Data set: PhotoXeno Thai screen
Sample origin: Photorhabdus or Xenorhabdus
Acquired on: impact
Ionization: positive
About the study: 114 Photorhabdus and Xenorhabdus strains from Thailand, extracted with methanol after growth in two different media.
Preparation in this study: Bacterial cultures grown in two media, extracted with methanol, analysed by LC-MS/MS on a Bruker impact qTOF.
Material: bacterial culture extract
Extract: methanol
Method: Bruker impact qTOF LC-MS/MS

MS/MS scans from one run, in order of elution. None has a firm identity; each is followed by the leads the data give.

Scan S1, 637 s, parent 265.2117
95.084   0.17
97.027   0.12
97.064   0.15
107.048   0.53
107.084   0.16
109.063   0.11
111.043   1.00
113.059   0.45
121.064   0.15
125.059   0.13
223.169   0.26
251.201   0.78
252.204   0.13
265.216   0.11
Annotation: Tentative formulas, best first: C17H29O2+ (89% of fragment height). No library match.

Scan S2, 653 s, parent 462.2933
102.068   0.61
124.080   0.77
133.086   0.73
151.041   0.26
155.009   0.26 C3H8O5P+
155.098   0.26
161.042   0.21
177.113   0.38
195.136   0.20 C12H19O2+
256.190   0.32 C14H26NO3+
293.057   0.41
325.273   1.00 C20H37O3+ loss of C3H8NO3P
327.287   0.41 C20H39O3+ loss of C3H6NO3P
335.119   0.26
Annotation: A weak lead: LPE 18:1, C23H46NO7P, [M+H-H2O]+. This ion alone may not settle the call. Estimated probability 0.56.

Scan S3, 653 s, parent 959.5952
99.079   0.16 C6H11O+
102.066   0.21
117.090   0.31 C6H13O2+
124.080   0.27
133.085   0.79 C6H13O3+
144.076   0.14
146.094   0.13
166.090   0.12
177.112   0.32
339.289   0.63
340.292   0.13
462.298   0.15
480.308   1.00
481.311   0.27
Annotation: Tentative composition C46H93N2O14P2+. This ion alone may not settle the call. Estimated probability 0.56.

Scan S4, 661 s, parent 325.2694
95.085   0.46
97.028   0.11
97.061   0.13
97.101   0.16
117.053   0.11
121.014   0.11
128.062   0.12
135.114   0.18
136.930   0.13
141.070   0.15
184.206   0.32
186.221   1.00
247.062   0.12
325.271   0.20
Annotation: Fragments with one fitting formula: 117.053 C5H9O3+, 97.101 C7H13+. Formula: undetermined. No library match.

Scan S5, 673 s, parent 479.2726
95.084   0.19 C7H11+
97.101   0.12 C7H13+
98.983   0.51 H4O4P+
102.067   0.30
124.079   0.23
133.086   0.23 C6H13O3+
135.116   0.11 C10H15+
149.131   0.17 C11H17+
155.010   1.00
229.045   0.10 C6H14O7P+
251.236   0.09 C17H31O+
325.274   0.98 C20H37O3+ loss of C3H7O5P
326.278   0.21
461.263   0.10 C23H42O7P+ loss of H2O
Annotation: Tentative composition C23H44O8P+. Estimated probability 0.71.

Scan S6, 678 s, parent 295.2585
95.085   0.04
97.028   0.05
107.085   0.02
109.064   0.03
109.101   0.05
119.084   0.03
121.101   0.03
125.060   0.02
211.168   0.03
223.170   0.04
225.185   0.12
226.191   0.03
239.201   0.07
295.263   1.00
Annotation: Fragments with one fitting formula: 95.085 C7H11+. Tentative formulas, best first: C19H35O2+ (100% of fragment height). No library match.
